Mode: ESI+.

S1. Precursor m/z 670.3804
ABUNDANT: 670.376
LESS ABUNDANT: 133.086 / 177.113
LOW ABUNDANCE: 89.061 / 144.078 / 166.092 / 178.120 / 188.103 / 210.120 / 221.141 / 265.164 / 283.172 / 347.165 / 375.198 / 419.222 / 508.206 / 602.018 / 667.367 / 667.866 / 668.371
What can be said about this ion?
Ion formula probably C32H57NNaO12+. Another ion of the same compound would help confirm this. Confidence 0.79. Eluted at 204 s.

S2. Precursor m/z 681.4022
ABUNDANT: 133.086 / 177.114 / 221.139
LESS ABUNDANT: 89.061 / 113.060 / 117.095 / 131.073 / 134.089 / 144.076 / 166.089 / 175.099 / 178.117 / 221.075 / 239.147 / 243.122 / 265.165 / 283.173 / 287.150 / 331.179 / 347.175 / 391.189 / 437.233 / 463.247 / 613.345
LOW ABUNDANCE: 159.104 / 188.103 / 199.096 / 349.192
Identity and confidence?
Fragments with one fitting formula: 144.076 C5H10N3O2+, 89.061 C4H9O2+. Eluted at 207 s.

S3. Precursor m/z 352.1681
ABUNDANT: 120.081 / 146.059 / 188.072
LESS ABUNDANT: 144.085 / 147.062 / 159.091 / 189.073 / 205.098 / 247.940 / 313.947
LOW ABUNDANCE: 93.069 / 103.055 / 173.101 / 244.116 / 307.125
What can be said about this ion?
H-phe-trp-oh, NC(Cc1ccccc1)C(=O)NC(Cc1c[nH]c2ccccc12)C(=O)O or a close isomer (C20H21N3O3, [M+H]+). A better scan would help confirm this. Confidence 0.92. Eluted at 114 s.
Possible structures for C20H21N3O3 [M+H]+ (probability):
  H-phe-trp-oh, NC(Cc1ccccc1)C(=O)NC(Cc1c[nH]c2ccccc12)C(=O)O: 92%
  something else: 8%

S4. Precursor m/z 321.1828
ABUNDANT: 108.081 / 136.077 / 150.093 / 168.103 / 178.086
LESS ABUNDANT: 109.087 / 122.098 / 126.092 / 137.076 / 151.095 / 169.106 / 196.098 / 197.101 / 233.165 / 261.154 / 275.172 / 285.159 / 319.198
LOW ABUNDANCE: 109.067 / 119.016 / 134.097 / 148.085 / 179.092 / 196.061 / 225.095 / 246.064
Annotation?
Likely formula C17H24N2O4 ([M+H]+, ion C17H25N2O4+). Confidence 0.89. Eluted at 187 s.

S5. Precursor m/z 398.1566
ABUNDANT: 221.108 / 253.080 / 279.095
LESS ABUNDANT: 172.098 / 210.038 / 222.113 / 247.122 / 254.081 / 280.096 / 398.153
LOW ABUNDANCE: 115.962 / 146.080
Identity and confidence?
[M+H]+ of C21H23N3O3S, probably O=C(O)COCCN1CCN(C2=Nc3ccccc3Sc3ccccc32)CC1. Likely class: Benzothiazepines. Confidence 0.72. Eluted at 174 s.
Possible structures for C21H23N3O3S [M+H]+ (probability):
  O=C(O)COCCN1CCN(C2=Nc3ccccc3Sc3ccccc32)CC1: 72%
  something else: 28%

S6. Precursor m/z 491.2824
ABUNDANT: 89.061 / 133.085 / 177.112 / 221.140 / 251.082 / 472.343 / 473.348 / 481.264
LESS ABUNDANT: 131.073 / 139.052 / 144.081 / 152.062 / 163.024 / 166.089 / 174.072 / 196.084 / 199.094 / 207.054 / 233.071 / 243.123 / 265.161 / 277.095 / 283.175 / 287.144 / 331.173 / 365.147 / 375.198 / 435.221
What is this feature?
Fragments with one fitting formula: 144.081 C10H10N+, 89.061 C4H9O2+. Eluted at 213 s.

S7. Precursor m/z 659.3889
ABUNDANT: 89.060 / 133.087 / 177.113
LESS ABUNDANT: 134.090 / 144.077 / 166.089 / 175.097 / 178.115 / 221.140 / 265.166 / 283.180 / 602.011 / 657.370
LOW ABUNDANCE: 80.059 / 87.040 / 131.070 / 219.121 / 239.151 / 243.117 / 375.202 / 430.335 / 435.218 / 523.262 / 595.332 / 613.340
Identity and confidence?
Fragments with one fitting formula: 133.087 C6H13O3+, 89.060 C4H9O2+. Eluted at 204 s.

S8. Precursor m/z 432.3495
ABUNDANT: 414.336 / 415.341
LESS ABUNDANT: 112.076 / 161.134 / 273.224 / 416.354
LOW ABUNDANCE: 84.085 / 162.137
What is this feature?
Losses from the precursor: H2O to 414.336. Ion formula C27H46NO3+; adduct and structure open. A better scan would help confirm this. Confidence 0.93. Eluted at 239 s.

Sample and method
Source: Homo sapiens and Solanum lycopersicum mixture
Instrument: maXis
Material: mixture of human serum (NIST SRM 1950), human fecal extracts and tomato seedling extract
Extract: 70/30 methanol/water, SPE Oasis HLB
Serum percent: 50
Project: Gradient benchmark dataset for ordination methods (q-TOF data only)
